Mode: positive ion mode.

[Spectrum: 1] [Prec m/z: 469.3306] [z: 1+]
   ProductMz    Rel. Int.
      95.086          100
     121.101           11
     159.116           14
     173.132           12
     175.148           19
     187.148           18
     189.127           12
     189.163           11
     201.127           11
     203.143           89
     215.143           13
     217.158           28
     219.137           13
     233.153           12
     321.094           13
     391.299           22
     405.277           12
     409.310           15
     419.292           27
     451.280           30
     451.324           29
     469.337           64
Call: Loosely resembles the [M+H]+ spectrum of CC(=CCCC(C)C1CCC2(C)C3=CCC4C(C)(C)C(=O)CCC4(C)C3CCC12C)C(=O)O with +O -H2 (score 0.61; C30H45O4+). Losses from the precursor: C2H4O2 to 409.310. Fragments with one fitting formula: 173.132 C13H17+, 159.116 C12H15+, 121.101 C9H13+, 95.086 C7H11+. tR 6.1 min.

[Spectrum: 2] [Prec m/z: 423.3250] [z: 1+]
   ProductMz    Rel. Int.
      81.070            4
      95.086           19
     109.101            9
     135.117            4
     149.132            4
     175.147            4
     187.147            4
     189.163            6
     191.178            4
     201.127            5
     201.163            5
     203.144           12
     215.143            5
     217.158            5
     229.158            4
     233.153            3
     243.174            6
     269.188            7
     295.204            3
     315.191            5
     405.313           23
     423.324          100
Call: The ion is C29H43O2+. Confidence 0.99. tR 6.2 min.
Peak formulas, by exact mass: 81.070 C6H9+; 95.086 C7H11+; 109.101 C8H13+; 135.117 C10H15+; 149.132 C11H17+; 175.147 C13H19+; 187.147 C14H19+; 203.144 C14H19O+; 215.143 C15H19O+; 217.158 C15H21O+; 229.158 C16H21O+; 243.174 C17H23O+; 423.324 precursor

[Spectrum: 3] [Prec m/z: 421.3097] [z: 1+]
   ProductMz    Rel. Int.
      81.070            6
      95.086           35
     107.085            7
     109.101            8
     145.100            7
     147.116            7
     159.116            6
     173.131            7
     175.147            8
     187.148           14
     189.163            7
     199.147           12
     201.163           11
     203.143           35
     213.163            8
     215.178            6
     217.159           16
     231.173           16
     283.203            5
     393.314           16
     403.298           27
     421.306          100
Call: Losses from the precursor: CO to 393.314. Fragments with one fitting formula: 109.101 C8H13+, 107.085 C8H11+, 95.086 C7H11+, 81.070 C6H9+. tR 6.2 min.

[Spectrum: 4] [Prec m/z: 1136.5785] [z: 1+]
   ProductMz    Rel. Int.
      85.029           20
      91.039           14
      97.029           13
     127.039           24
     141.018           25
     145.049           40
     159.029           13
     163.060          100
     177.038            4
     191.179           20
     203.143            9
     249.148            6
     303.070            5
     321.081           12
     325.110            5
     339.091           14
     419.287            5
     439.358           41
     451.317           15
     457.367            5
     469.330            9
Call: [M+NH4]+ of C54H86O24; a weak lead is Calendulaglycoside A, CC1(C)CCC2(C(=O)OC3OC(CO)C(O)C(O)C3O)CCC3(C)C(=CCC4C5(C)CCC(OC6OC(C(=O)O)C(O)C(OC7OC(CO)C(O)C(O)C7O)C6OC6OC(CO)C(O)C(O)C6O)C(C)(C)C5CCC43C)C2C1 or something close to it. Class: Prenol lipids. Confidence 0.52. tR 6.2 min.
Peak formulas, by exact mass: 85.029 C4H5O2+; 91.039 C3H7O3+; 97.029 C5H5O2+; 127.039 C6H7O3+; 141.018 C6H5O4+; 145.049 C6H9O4+; 159.029 C6H7O5+; 163.060 C6H11O5+; 203.143 C14H19O+; 303.070 C12H15O9+; 321.081 C12H17O10+; 339.091 C12H19O11+; 439.358 C30H47O2+; 457.367 C30H49O3+; 469.330 C30H45O4+
Possible structures for C54H86O24 [M+NH4]+ (probability): Calendulaglycoside A, CC1(C)CCC2(C(=O)OC3OC(CO)C(O)C(O)C3O)CCC3(C)C(=CCC4C5(C)CCC(OC6OC(C(=O)O)C(O)C(OC7OC(CO)C(O)C(O)C7O)C6OC6OC(CO)C(O)C(O)C6O)C(C)(C)C5CCC43C)C2C1 14%; CC1(C)CCC2(C(=O)OC3OC(CO)C(O)C(O)C3O)CCC3(C)C(=CCC4C5(C)CCC(OC6OC(C(=O)O)C(OC7OC(CO)C(O)C(O)C7O)C(OC7OC(CO)C(O)C(O)C7O)C6O)C(C)(C)C5CCC43C)C2C1 13%; CC1(C)CCC2(CO)C(=O)CC3(C)C(=CCC4C5(C)CCC(OC6OC(C(=O)O)C(O)C(OC7OC(CO)C(O)C(O)C7OC7OC(CO)C(O)C(O)C7O)C6OC6OC(CO)C(O)C(O)C6O)C(C)(C)C5CCC43C)C2C1 12%; Sandrosaponin IX, CC1(C)CCC2(C(=O)OC3OC(CO)C(O)C(O)C3O)CCC3(C)C(=CCC4C5(C)CCC(OC6OC(C(=O)O)C(O)C(O)C6OC6OC(CO)C(O)C(O)C6OC6OC(CO)C(O)C(O)C6O)C(C)(C)C5CCC43C)C2C1 11%; not listed 50%

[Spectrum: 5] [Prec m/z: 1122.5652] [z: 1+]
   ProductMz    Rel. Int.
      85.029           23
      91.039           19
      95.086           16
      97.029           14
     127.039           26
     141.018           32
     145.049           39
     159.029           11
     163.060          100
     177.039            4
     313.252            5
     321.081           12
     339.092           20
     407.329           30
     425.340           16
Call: Likely formula C53H82O24 ([M+NH4]+, ion C53H86NO24+). What was isolated is the M+2 isotope of that ion. Confidence 0.83. tR 6.2 min.

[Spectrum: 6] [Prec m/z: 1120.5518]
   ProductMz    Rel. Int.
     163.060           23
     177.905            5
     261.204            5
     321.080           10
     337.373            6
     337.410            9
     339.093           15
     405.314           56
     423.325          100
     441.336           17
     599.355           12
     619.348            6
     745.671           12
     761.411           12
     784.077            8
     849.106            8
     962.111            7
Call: Likely formula C53H82O24 ([M+NH4]+, ion C53H86NO24+). Confidence 0.72. tR 6.2 min.
Peak formulas, by exact mass: 163.060 C6H11O5+; 339.093 C12H19O11+; 405.314 C29H41O+; 423.325 C29H43O2+; 441.336 C29H45O3+; 619.348 C34H51O10+; 761.411 C41H61O13+
Possible structures for C53H82O24 [M+NH4]+ (probability): CC1OC(OC(=O)C23CCC(C)(C)CC2C2=CCC4C5(C)CCC(OC6OC(C(=O)O)C(O)C(OC7OCC(O)C(O)C7O)C6OC6OC(CO)C(O)C(O)C6O)C(C)(C=O)C5CCC4(C)C2(C)CC3O)C(O)C(O)C1O 12%; CC1CC23C(=O)OC14C(=CCC1C5(C)CCC(OC6OC(C(=O)O)C(O)C(OC7OCC(O)C(O)C7O)C6OC6OC(CO)C(O)C(O)C6O)C(C)(C)C5CCC14C)C2CC(C)(C)CC3OC1OC(CO)C(O)C(O)C1O 5%; CC1(C)CCC2(C(=O)OC3OC(CO)C(O)C(O)C3O)CCC3(C)C(=CCC4C5(C)CCC(OC6OC(C(=O)O)C(OC7OC(CO)C(O)C7O)C(OC7OC(C(=O)O)C(O)C(O)C7O)C6O)C(C)(C)C5CCC43C)C2C1 4%; CC1(C)CCC2(C(=O)OC3OC(COC4OC(CO)C(O)C(O)C4O)C(O)C(O)C3O)CCC3(C)C(=CC(=O)C4C5(C)CCC(OC6OC(C(=O)O)C(OC7OCC(O)C(O)C7O)C(O)C6O)C(C)(C)C5CCC43C)C2C1 4%; not listed 75%

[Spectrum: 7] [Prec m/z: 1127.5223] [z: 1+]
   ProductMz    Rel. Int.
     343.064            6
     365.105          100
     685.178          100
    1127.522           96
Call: [M+Na]+ of C53H84O24; a weak lead is Camellidin II, CC1(C)CCC2C(=O)CC3(C)C(=CCC4C5(C)CCC(OC6OC(C(=O)O)C(O)C(OC7OC(CO)C(O)C(O)C7OC7OC(CO)C(O)C(O)C7O)C6OC6OC(CO)C(O)C(O)C6O)C(C)(C)C5CCC43C)C2(O)C1 or something close to it. Class: Organooxygen compounds. Confidence 0.51. tR 6.2 min.
Peak formulas, by exact mass: 343.064 C12H16NaO10+; 365.105 C12H22NaO11+; 685.178 C24H38NaO21+; 1127.522 precursor
Possible structures for C53H84O24 [M+Na]+ (probability): Camellidin II, CC1(C)CCC2C(=O)CC3(C)C(=CCC4C5(C)CCC(OC6OC(C(=O)O)C(O)C(OC7OC(CO)C(O)C(O)C7OC7OC(CO)C(O)C(O)C7O)C6OC6OC(CO)C(O)C(O)C6O)C(C)(C)C5CCC43C)C2(O)C1 39%; Camellioside a, CC1(C)CCC2(O)C(=O)CC3(C)C(=CCC4C5(C)CCC(OC6OC(C(=O)O)C(O)C(OC7OC(CO)C(O)C(O)C7OC7OC(CO)C(O)C(O)C7O)C6OC6OC(CO)C(O)C(O)C6O)C(C)(C)C5CCC43C)C2C1 16%; CC1(C)CCC2C(=O)CC3(C)C(=CCC4C5(C)CCC(OC6OC(C(=O)O)C(OC7OC(CO)C(O)C(O)C7OC7OC(CO)C(O)C(O)C7O)C(O)C6OC6OC(CO)C(O)C(O)C6O)C(C)(C)C5CCC43C)C2(O)C1 7%; CC1(C)CCC2C(=O)CC3(C)C(=CCC4C5(C)CCC(OC6OC(C(=O)O)C(O)C(O)C6OC6OC(CO)C(OC7OC(CO)C(O)C(O)C7OC7OC(CO)C(O)C(O)C7O)C(O)C6O)C(C)(C)C5CCC43C)C2(O)C1 6%; not listed 32%

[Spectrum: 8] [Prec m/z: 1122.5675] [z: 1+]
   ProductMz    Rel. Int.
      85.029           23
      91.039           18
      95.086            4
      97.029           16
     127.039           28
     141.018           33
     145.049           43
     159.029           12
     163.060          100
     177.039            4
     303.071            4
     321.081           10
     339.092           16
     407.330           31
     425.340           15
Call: [M+NH4]+ of C53H84O24; a weak lead is CC1(C)CCC2C(=O)CC3(C)C(=CCC4C5(C)CCC(OC6OC(C(=O)O)C(OC7OC(CO)C(O)C(O)C7OC7OC(CO)C(O)C(O)C7O)C(O)C6OC6OC(CO)C(O)C(O)C6O)C(C)(C)C5CCC43C)C2(O)C1 or something close to it. Confidence 0.53. tR 6.2 min.
Peak formulas, by exact mass: 85.029 C4H5O2+; 91.039 C3H7O3+; 95.086 C7H11+; 97.029 C5H5O2+; 127.039 C6H7O3+; 141.018 C6H5O4+; 145.049 C6H9O4+; 159.029 C6H7O5+; 163.060 C6H11O5+; 177.039 C6H9O6+; 303.071 C12H15O9+; 321.081 C12H17O10+; 339.092 C12H19O11+; 407.330 C29H43O+; 425.340 C29H45O2+
Possible structures for C53H84O24 [M+NH4]+ (probability): Camellidin II, CC1(C)CCC2C(=O)CC3(C)C(=CCC4C5(C)CCC(OC6OC(C(=O)O)C(O)C(OC7OC(CO)C(O)C(O)C7OC7OC(CO)C(O)C(O)C7O)C6OC6OC(CO)C(O)C(O)C6O)C(C)(C)C5CCC43C)C2(O)C1 20%; Camellioside a, CC1(C)CCC2(O)C(=O)CC3(C)C(=CCC4C5(C)CCC(OC6OC(C(=O)O)C(O)C(OC7OC(CO)C(O)C(O)C7OC7OC(CO)C(O)C(O)C7O)C6OC6OC(CO)C(O)C(O)C6O)C(C)(C)C5CCC43C)C2C1 16%; CC1(C)CCC2C(=O)CC3(C)C(=CCC4C5(C)CCC(OC6OC(C(=O)O)C(O)C(O)C6OC6OC(CO)C(OC7OC(CO)C(O)C(O)C7OC7OC(CO)C(O)C(O)C7O)C(O)C6O)C(C)(C)C5CCC43C)C2(O)C1 6%; CC1(C)CCC2C(=O)CC3(C)C(=CCC4C5(C)CCC(OC6OC(C(=O)O)C(OC7OC(CO)C(O)C(O)C7OC7OC(CO)C(O)C(O)C7O)C(O)C6OC6OC(CO)C(O)C(O)C6O)C(C)(C)C5CCC43C)C2(O)C1 3%; CC1(C)CC(OC2OCC(O)C(O)C2O)C2(C)CCC3(C)C(=CC(=O)C4C5(C)CCC(OC6OC(C(=O)O)C(O)C(O)C6OC6OC(CO)C(O)C(OC7OC(CO)C(O)C(O)C7O)C6O)C(C)(CO)C5CCC43C)C2C1 3%; not listed 52%

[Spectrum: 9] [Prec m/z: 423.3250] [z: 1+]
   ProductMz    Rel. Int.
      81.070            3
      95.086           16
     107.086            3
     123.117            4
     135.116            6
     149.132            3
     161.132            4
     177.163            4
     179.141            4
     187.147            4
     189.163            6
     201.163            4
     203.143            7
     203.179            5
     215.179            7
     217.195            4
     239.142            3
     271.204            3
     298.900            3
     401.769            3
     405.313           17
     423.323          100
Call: Fragments with one fitting formula: 161.132 C12H17+, 135.116 C10H15+, 123.117 C9H15+, 107.086 C8H11+, 95.086 C7H11+, 81.070 C6H9+. tR 6.2 min.

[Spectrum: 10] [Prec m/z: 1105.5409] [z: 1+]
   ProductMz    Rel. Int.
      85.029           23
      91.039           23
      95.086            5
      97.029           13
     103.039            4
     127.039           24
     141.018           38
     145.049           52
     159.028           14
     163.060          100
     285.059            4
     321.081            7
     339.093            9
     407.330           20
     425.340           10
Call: [M+H]+ of C53H84O24; a weak lead is Camellioside a, CC1(C)CCC2(O)C(=O)CC3(C)C(=CCC4C5(C)CCC(OC6OC(C(=O)O)C(O)C(OC7OC(CO)C(O)C(O)C7OC7OC(CO)C(O)C(O)C7O)C6OC6OC(CO)C(O)C(O)C6O)C(C)(C)C5CCC43C)C2C1 or something close to it. Confidence 0.52. tR 6.2 min.
Peak formulas, by exact mass: 85.029 C4H5O2+; 91.039 C3H7O3+; 95.086 C7H11+; 97.029 C5H5O2+; 103.039 C4H7O3+; 127.039 C6H7O3+; 141.018 C6H5O4+; 145.049 C6H9O4+; 159.028 C6H7O5+; 163.060 C6H11O5+; 321.081 C12H17O10+; 339.093 C12H19O11+; 407.330 C29H43O+; 425.340 C29H45O2+
Possible structures for C53H84O24 [M+H]+ (probability): Camellioside a, CC1(C)CCC2(O)C(=O)CC3(C)C(=CCC4C5(C)CCC(OC6OC(C(=O)O)C(O)C(OC7OC(CO)C(O)C(O)C7OC7OC(CO)C(O)C(O)C7O)C6OC6OC(CO)C(O)C(O)C6O)C(C)(C)C5CCC43C)C2C1 13%; Camellidin II, CC1(C)CCC2C(=O)CC3(C)C(=CCC4C5(C)CCC(OC6OC(C(=O)O)C(O)C(OC7OC(CO)C(O)C(O)C7OC7OC(CO)C(O)C(O)C7O)C6OC6OC(CO)C(O)C(O)C6O)C(C)(C)C5CCC43C)C2(O)C1 13%; not listed 74%

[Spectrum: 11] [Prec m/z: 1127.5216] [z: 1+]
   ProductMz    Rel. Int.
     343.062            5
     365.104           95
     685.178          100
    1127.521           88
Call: [M+Na]+ of C53H84O24; a weak lead is Camellidin II, CC1(C)CCC2C(=O)CC3(C)C(=CCC4C5(C)CCC(OC6OC(C(=O)O)C(O)C(OC7OC(CO)C(O)C(O)C7OC7OC(CO)C(O)C(O)C7O)C6OC6OC(CO)C(O)C(O)C6O)C(C)(C)C5CCC43C)C2(O)C1 or something close to it. Confidence 0.51. tR 6.3 min.
Peak formulas, by exact mass: 365.104 C12H22NaO11+; 685.178 C24H38NaO21+; 1127.521 precursor
Possible structures for C53H84O24 [M+Na]+ (probability): Camellidin II, CC1(C)CCC2C(=O)CC3(C)C(=CCC4C5(C)CCC(OC6OC(C(=O)O)C(O)C(OC7OC(CO)C(O)C(O)C7OC7OC(CO)C(O)C(O)C7O)C6OC6OC(CO)C(O)C(O)C6O)C(C)(C)C5CCC43C)C2(O)C1 39%; Camellioside a, CC1(C)CCC2(O)C(=O)CC3(C)C(=CCC4C5(C)CCC(OC6OC(C(=O)O)C(O)C(OC7OC(CO)C(O)C(O)C7OC7OC(CO)C(O)C(O)C7O)C6OC6OC(CO)C(O)C(O)C6O)C(C)(C)C5CCC43C)C2C1 16%; CC1(C)CCC2C(=O)CC3(C)C(=CCC4C5(C)CCC(OC6OC(C(=O)O)C(OC7OC(CO)C(O)C(O)C7OC7OC(CO)C(O)C(O)C7O)C(O)C6OC6OC(CO)C(O)C(O)C6O)C(C)(C)C5CCC43C)C2(O)C1 7%; CC1(C)CCC2C(=O)CC3(C)C(=CCC4C5(C)CCC(OC6OC(C(=O)O)C(O)C(O)C6OC6OC(CO)C(OC7OC(CO)C(O)C(O)C7OC7OC(CO)C(O)C(O)C7O)C(O)C6O)C(C)(C)C5CCC43C)C2(O)C1 6%; not listed 32%

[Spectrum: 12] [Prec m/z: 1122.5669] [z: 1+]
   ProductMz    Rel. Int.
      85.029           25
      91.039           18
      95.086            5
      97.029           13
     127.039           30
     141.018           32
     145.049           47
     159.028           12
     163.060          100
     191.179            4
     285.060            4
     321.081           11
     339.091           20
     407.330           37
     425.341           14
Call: Likely formula C53H82O24 ([M+NH4]+, ion C53H86NO24+). What was isolated is the M+2 isotope of that ion. Confidence 0.79. tR 6.3 min.

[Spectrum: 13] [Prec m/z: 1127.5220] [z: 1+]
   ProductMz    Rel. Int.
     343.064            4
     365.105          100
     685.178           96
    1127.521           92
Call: [M+Na]+ of C53H84O24; a weak lead is Camellidin II, CC1(C)CCC2C(=O)CC3(C)C(=CCC4C5(C)CCC(OC6OC(C(=O)O)C(O)C(OC7OC(CO)C(O)C(O)C7OC7OC(CO)C(O)C(O)C7O)C6OC6OC(CO)C(O)C(O)C6O)C(C)(C)C5CCC43C)C2(O)C1 or something close to it. Confidence 0.51. tR 6.3 min.
Peak formulas, by exact mass: 343.064 C12H16NaO10+; 365.105 C12H22NaO11+; 685.178 C24H38NaO21+; 1127.521 precursor
Possible structures for C53H84O24 [M+Na]+ (probability): Camellidin II, CC1(C)CCC2C(=O)CC3(C)C(=CCC4C5(C)CCC(OC6OC(C(=O)O)C(O)C(OC7OC(CO)C(O)C(O)C7OC7OC(CO)C(O)C(O)C7O)C6OC6OC(CO)C(O)C(O)C6O)C(C)(C)C5CCC43C)C2(O)C1 39%; Camellioside a, CC1(C)CCC2(O)C(=O)CC3(C)C(=CCC4C5(C)CCC(OC6OC(C(=O)O)C(O)C(OC7OC(CO)C(O)C(O)C7OC7OC(CO)C(O)C(O)C7O)C6OC6OC(CO)C(O)C(O)C6O)C(C)(C)C5CCC43C)C2C1 16%; CC1(C)CCC2C(=O)CC3(C)C(=CCC4C5(C)CCC(OC6OC(C(=O)O)C(OC7OC(CO)C(O)C(O)C7OC7OC(CO)C(O)C(O)C7O)C(O)C6OC6OC(CO)C(O)C(O)C6O)C(C)(C)C5CCC43C)C2(O)C1 7%; CC1(C)CCC2C(=O)CC3(C)C(=CCC4C5(C)CCC(OC6OC(C(=O)O)C(O)C(O)C6OC6OC(CO)C(OC7OC(CO)C(O)C(O)C7OC7OC(CO)C(O)C(O)C7O)C(O)C6O)C(C)(C)C5CCC43C)C2(O)C1 6%; not listed 32%

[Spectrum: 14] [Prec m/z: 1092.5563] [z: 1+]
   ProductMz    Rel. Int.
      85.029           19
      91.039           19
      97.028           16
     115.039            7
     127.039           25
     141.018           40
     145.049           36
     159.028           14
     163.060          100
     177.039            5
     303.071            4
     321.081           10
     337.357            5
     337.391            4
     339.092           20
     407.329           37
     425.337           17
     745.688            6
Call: [M+NH4]+ of C52H82O23; a weak lead is CC1(C)CCC2(O)C(=O)CC3(C)C(=CCC4C5(C)CCC(OC6OC(C(=O)O)C(O)C(OC7OC(CO)C(O)C(O)C7OC7OCC(O)C(O)C7O)C6OC6OC(CO)C(O)C(O)C6O)C(C)(C)C5CCC43C)C2C1 or something close to it. Confidence 0.51. tR 6.3 min.
Peak formulas, by exact mass: 85.029 C4H5O2+; 91.039 C3H7O3+; 97.028 C5H5O2+; 115.039 C5H7O3+; 127.039 C6H7O3+; 141.018 C6H5O4+; 145.049 C6H9O4+; 159.028 C6H7O5+; 163.060 C6H11O5+; 177.039 C6H9O6+; 303.071 C12H15O9+; 321.081 C12H17O10+; 339.092 C12H19O11+; 407.329 C29H43O+
Possible structures for C52H82O23 [M+NH4]+ (probability): CC1(C)CCC2(O)C(=O)CC3(C)C(=CCC4C5(C)CCC(OC6OC(C(=O)O)C(O)C(OC7OC(CO)C(O)C(O)C7OC7OCC(O)C(O)C7O)C6OC6OC(CO)C(O)C(O)C6O)C(C)(C)C5CCC43C)C2C1 21%; CC1(C)CCC2(O)C(=O)CC3(C)C(=CCC4C5(C)CCC(OC6OC(C(=O)O)C(O)C(OC7OC(CO)C(O)C(O)C7O)C6OC6OCC(O)C(O)C6OC6OC(CO)C(O)C(O)C6O)C(C)(C)C5CCC43C)C2C1 4%; not listed 75%

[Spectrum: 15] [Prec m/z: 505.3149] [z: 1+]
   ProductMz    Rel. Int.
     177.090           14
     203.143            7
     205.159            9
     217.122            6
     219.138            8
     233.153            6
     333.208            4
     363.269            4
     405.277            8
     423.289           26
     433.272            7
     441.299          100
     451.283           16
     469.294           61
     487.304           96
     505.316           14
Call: Likely formula C29H44O7 ([M+H]+, ion C29H45O7+). Confidence 0.75. tR 6.3 min.
Peak formulas, by exact mass: 177.090 C11H13O2+; 203.143 C14H19O+; 205.159 C14H21O+; 217.122 C14H17O2+; 219.138 C14H19O2+; 233.153 C15H21O2+; 333.208 C20H29O4+; 363.269 C26H35O+; 405.277 C28H37O2+; 423.289 C28H39O3+ (loss of CH6O4); 441.299 C28H41O4+ (loss of CH2O2 + H2O); 451.283 C29H39O4+ (loss of 3 H2O); 469.294 C29H41O5+ (loss of 2 H2O); 487.304 C29H43O6+ (loss of H2O); 505.316 precursor

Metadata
Source: Camellia japonica
MS platform: Orbitrap Fusion
Setting: botanical garden, adult live plants
Material: stem
Data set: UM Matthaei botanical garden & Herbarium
Tags: Plant peptides
Accession: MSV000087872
